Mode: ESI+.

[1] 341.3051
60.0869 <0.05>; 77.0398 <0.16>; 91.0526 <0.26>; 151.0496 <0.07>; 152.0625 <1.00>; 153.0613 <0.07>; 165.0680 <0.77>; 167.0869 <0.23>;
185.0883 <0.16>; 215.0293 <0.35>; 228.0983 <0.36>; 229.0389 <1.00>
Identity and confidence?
Tentative composition C21H41O3+. This spectrum alone may not be enough to confirm it. Retention 2270 s.

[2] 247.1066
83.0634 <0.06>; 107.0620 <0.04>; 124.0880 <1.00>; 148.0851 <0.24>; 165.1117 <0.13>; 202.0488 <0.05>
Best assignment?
Formula candidates: C9H21NaO4P+ (78% of fragment height); C13H15N2O3+ (69% of fragment height). The first would be C9H21O4P as [M+Na]+. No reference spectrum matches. Retention 2272 s.

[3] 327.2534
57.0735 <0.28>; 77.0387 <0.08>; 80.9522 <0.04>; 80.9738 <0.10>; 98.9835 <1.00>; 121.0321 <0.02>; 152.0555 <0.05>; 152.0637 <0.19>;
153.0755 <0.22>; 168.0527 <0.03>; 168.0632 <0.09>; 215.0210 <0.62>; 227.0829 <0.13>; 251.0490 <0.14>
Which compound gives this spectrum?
Tentative composition C19H35O4+. This spectrum alone may not be enough to confirm it. Much of the strong signal is not assigned to this ion. Retention 2238 s.

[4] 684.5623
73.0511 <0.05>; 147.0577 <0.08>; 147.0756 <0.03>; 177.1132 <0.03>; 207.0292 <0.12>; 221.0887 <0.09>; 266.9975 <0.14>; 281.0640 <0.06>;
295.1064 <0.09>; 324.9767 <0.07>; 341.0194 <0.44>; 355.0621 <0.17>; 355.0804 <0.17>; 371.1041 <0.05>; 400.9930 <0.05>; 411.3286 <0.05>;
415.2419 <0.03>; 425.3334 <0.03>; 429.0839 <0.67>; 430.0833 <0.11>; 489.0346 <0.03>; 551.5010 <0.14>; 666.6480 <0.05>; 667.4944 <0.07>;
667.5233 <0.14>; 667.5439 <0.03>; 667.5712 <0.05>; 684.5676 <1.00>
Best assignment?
Reads as siloxane background ion. This scan alone may not settle the call. Retention 2245 s.

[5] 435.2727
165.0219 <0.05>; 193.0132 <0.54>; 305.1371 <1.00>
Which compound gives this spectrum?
Ion C25H39O6+, likely [M+H]+ of C25H38O6; structure open. Class: Benzene and substituted derivatives. Retention 2266 s.
Fragment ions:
m/z 193.0132 C9H5O5+
m/z 305.1371 C17H21O5+
Structure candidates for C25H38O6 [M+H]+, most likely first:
2,5-bis(octoxycarbonyl)benzoic acid, CCCCCCCCOC(=O)c1ccc(C(=O)OCCCCCCCC)c(C(=O)O)c1: 10%
2,5-bis(2-ethylhexoxycarbonyl)benzoic acid, CCCCC(CC)COC(=O)c1ccc(C(=O)OCC(CC)CCCC)c(C(=O)O)c1: 9%
2,4-Di-(2-ethylhexyl) trimellitate, CCCCC(CC)COC(=O)c1ccc(C(=O)O)c(C(=O)OCC(CC)CCCC)c1: 6%
3,4-bis(2-ethylhexoxycarbonyl)benzoic acid, CCCCC(CC)COC(=O)c1ccc(C(=O)O)cc1C(=O)OCC(CC)CCCC: 3%
other: 72%

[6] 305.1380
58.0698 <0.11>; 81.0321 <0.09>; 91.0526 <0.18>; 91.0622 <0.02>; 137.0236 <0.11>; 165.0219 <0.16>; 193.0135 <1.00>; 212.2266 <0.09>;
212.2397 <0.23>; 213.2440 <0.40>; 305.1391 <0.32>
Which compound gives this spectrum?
Tentative composition C17H21O5+. Retention 2271 s.
Fragment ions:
m/z 137.0236 C7H5O3+
m/z 193.0135 C9H5O5+
m/z 305.1391 C17H21O5+ (precursor)

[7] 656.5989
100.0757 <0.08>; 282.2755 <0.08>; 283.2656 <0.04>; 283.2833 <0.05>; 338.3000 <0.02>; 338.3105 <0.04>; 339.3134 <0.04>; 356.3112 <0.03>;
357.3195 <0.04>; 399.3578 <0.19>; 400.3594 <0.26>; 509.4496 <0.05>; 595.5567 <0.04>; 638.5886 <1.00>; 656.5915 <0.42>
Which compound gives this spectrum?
Tentative composition C39H79N2O5+. The selected precursor is its M+1 isotope peak. Retention 2259 s.

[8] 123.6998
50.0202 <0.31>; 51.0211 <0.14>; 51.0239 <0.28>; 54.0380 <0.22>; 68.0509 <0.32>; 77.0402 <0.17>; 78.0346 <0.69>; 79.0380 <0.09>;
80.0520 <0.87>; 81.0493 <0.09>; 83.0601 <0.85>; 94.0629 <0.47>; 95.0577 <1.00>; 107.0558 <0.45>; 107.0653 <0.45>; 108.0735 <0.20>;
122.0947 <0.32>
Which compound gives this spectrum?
Formula: undetermined. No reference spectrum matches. Retention 2245 s.

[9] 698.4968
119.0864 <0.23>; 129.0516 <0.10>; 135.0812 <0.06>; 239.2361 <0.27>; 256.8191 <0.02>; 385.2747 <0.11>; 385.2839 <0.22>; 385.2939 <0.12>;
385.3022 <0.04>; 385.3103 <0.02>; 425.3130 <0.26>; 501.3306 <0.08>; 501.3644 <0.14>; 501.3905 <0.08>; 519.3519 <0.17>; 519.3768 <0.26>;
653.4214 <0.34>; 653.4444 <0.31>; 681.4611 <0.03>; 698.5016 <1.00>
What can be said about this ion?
Low-mass fragments fit 135.0812 C9H11O+, 119.0864 C9H11+. Formula: undetermined. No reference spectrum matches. Retention 2262 s.

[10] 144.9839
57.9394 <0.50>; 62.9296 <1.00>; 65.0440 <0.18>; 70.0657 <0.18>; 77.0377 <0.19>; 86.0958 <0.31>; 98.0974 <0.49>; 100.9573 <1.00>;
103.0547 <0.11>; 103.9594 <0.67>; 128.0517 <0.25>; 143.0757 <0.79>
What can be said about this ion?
Formula: undetermined. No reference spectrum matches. Retention 2284 s.

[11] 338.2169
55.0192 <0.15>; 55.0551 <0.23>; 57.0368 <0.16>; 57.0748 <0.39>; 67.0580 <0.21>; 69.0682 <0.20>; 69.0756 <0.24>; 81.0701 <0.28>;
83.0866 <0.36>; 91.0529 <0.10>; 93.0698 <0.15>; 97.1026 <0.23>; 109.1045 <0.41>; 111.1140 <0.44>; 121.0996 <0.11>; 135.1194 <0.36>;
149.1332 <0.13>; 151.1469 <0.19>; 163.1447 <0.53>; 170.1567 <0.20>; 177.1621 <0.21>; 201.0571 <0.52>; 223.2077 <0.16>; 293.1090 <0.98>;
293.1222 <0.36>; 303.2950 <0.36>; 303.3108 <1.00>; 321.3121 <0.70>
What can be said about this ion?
Tentative composition C15H32NO7+. This spectrum alone may not be enough to confirm it. Much of the strong signal is not assigned to this ion. Retention 2231 s.

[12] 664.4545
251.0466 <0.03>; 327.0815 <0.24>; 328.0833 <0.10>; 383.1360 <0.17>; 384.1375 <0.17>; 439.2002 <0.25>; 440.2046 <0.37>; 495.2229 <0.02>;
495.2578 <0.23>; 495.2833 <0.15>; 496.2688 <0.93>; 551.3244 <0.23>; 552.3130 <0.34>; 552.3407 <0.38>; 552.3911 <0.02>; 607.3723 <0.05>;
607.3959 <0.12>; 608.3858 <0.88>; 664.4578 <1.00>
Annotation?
Ion formula C42H64O4P+; adduct and structure open. The selected precursor is its M+1 isotope peak. Retention 2222 s.

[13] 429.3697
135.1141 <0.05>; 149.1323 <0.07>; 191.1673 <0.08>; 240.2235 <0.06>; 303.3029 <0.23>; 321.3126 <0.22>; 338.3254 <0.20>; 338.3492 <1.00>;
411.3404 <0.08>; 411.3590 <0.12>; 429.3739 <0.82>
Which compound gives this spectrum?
Mass differences fit H2O to 411.3590. Low-mass fragments fit 149.1323 C11H17+. Formula: undetermined. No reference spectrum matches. Retention 2255 s.

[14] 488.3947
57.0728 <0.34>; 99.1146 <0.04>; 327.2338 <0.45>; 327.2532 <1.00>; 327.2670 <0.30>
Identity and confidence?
Tentative composition C27H54NO6+. Retention 2237 s.

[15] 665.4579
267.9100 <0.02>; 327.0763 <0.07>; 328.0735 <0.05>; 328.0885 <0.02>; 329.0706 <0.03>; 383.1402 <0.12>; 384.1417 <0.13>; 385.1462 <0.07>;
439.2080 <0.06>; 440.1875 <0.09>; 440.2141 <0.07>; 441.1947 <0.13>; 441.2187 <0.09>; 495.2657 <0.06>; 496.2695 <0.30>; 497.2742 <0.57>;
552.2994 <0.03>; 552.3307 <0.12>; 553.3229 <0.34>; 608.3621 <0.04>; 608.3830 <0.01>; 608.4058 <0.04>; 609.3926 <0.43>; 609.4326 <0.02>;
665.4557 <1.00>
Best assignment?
Tentative composition C42H64O4P+. The selected precursor is its M+2 isotope peak. Retention 2226 s.

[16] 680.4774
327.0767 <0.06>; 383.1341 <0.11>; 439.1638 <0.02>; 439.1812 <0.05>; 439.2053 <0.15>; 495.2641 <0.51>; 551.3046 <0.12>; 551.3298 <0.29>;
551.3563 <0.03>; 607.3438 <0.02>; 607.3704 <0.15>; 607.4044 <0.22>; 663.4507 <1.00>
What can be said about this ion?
Likely Tris(2,4-di-tert-butylphenyl)phosphate, CC(C)(C)c1ccc(OP(=O)(Oc2ccc(C(C)(C)C)cc2C(C)(C)C)Oc2ccc(C(C)(C)C)cc2C(C)(C)C)c(C(C)(C)C)c1 (C42H63O4P, [M+NH4]+). Retention 2225 s.
Fragment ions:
m/z 327.0767 C18H16O4P+
m/z 439.2053 C26H32O4P+
m/z 495.2641 C30H40O4P+
m/z 551.3298 C34H48O4P+
m/z 663.4507 C42H64O4P+
Structure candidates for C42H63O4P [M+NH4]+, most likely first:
Tris(2,4-di-tert-butylphenyl)phosphate, CC(C)(C)c1ccc(OP(=O)(Oc2ccc(C(C)(C)C)cc2C(C)(C)C)Oc2ccc(C(C)(C)C)cc2C(C)(C)C)c(C(C)(C)C)c1: 72%
other: 28%

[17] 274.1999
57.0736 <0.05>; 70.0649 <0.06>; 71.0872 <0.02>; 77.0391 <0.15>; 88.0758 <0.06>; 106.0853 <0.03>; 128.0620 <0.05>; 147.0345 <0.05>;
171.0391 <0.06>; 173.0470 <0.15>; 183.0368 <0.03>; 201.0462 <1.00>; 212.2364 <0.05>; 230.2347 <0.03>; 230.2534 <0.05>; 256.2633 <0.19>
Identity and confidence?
Low-mass fragments fit 88.0758 C4H10NO+, 70.0649 C4H8N+. Formula: undetermined. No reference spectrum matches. Retention 2227 s.

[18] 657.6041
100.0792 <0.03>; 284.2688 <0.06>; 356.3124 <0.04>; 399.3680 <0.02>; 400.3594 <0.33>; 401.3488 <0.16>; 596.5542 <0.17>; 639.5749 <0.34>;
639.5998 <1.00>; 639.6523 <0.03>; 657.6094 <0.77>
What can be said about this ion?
Reads as inorganic or metal-containing ion. Retention 2262 s.

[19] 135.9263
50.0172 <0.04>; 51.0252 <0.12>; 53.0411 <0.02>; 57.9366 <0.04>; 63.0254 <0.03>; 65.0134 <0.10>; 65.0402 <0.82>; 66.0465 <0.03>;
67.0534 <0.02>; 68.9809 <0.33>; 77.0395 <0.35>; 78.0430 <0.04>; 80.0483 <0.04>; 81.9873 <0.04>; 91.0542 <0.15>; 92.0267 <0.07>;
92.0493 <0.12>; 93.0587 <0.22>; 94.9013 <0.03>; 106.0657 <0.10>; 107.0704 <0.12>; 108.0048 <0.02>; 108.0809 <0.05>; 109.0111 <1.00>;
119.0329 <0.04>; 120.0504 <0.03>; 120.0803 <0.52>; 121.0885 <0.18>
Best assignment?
Formula: undetermined. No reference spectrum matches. Retention 2255 s.

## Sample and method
Source given for the study: vinegar
Mass spectrometer: Agilent 5977B,  TripleTOF5600
Sample metadata: material: commercial vinegar
Data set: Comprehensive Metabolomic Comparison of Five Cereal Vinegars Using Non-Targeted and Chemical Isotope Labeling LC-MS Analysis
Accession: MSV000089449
